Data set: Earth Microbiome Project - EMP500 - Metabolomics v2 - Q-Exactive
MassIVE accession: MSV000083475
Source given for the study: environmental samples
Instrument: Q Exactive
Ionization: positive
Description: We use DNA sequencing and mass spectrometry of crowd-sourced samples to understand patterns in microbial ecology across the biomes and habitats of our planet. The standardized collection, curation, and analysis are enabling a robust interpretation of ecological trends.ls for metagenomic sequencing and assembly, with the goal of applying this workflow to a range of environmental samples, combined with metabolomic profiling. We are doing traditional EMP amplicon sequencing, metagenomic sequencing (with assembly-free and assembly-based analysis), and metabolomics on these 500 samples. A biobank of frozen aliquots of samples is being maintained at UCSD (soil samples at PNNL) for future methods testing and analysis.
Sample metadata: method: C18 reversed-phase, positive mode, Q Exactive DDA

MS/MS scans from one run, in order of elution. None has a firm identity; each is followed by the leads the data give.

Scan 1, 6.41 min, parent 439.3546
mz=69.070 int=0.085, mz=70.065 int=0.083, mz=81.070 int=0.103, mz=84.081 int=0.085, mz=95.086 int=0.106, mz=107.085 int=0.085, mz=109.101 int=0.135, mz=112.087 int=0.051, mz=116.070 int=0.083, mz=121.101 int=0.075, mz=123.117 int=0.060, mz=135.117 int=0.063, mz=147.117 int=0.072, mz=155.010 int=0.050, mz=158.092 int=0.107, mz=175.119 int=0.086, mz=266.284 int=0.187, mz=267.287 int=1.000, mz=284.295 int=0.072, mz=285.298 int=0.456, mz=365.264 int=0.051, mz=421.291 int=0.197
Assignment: Low-mass fragments fit 158.092 C6H12N3O2+, 147.117 C11H15+, 123.117 C9H15+, 116.070 C5H10NO2+, 112.087 C5H10N3+, 109.101 C8H13+, 107.085 C8H11+, 95.086 C7H11+, 84.081 C5H10N+, 81.070 C6H9+, 70.065 C4H8N+, 69.070 C5H9+. Formula: undetermined. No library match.

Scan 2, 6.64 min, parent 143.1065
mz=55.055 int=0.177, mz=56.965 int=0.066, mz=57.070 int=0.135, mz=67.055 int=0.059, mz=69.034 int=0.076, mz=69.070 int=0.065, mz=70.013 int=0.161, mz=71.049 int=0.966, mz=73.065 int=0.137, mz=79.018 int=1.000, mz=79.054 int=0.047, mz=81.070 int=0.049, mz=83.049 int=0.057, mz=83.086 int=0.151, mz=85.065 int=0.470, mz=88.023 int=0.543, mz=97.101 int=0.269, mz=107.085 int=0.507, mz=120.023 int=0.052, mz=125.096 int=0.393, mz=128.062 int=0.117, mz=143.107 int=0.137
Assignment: C8H15O2+; most likely C8H14O2 as [M+H]+. No structure assigned. (p = 0.84).
Peaks: 55.055 = C4H7+ (C4H8O2 lost); 57.070 = C4H9+ (C4H6O2 lost); 67.055 = C5H7+ (C3H8O2 lost); 69.034 = C4H5O+ (C4H10O lost); 69.070 = C5H9+ (C3H6O2 lost); 71.049 = C4H7O+ (C4H8O lost); 73.065 = C4H9O+ (C4H6O lost); 79.054 = C6H7+ (C2H8O2 lost); 81.070 = C6H9+ (C2H6O2 lost); 83.049 = C5H7O+ (C3H8O lost); 83.086 = C6H11+ (C2H4O2 lost); 85.065 = C5H9O+ (C3H6O lost); 97.101 = C7H13+ (CH2O2 lost); 107.085 = C8H11+ (2 H2O lost); 125.096 = C8H13O+ (H2O lost); 143.107 = precursor

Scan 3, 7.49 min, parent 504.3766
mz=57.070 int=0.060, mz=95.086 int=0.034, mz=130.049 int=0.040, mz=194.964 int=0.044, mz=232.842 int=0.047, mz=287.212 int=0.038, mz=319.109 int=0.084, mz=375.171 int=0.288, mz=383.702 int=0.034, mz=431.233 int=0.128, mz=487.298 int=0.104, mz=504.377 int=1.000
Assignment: Low-mass fragments fit 130.049 C5H8NO3+, 57.070 C4H9+. Formula: undetermined. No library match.

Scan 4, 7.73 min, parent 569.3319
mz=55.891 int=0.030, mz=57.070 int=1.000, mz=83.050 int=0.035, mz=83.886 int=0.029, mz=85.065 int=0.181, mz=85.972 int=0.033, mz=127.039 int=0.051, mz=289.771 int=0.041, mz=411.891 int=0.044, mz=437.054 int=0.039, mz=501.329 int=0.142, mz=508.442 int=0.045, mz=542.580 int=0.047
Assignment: Tentative composition C30H49O10+. (p = 0.84).
Peaks: 57.070 = C4H9+; 85.065 = C5H9O+; 127.039 = C6H7O3+
Structure candidates for C30H48O10 [M+H]+, most likely first: C=CC=COC1OC(COC(=O)C(C)(C)C)C(OC(=O)C(C)(C)C)C(OC(=O)C(C)(C)C)C1OC(=O)C(C)(C)C (13%); CC(C)(C)C(=O)OCC1OC2(C3CCOC32)C(OC(=O)C(C)(C)C)C(OC(=O)C(C)(C)C)C1OC(=O)C(C)(C)C (3%); something else (84%)

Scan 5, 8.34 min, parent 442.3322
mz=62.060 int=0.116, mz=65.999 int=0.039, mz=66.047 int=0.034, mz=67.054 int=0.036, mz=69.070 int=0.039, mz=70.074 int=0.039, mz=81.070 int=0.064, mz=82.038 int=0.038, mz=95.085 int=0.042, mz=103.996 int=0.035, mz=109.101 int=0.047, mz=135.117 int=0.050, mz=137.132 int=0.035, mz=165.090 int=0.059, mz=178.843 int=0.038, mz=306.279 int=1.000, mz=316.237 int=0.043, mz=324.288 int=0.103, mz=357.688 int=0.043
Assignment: Low-mass fragments fit 81.070 C6H9+, 62.060 C2H8NO+. Ranked ion formulas (unconfirmed): C28H44NO3+, score 0.39. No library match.

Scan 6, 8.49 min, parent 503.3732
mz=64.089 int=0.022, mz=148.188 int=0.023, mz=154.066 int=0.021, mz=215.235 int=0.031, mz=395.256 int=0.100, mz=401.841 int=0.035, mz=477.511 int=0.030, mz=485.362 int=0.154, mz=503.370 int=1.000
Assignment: Tentative composition C31H51O5+. This ion alone may not settle the call.
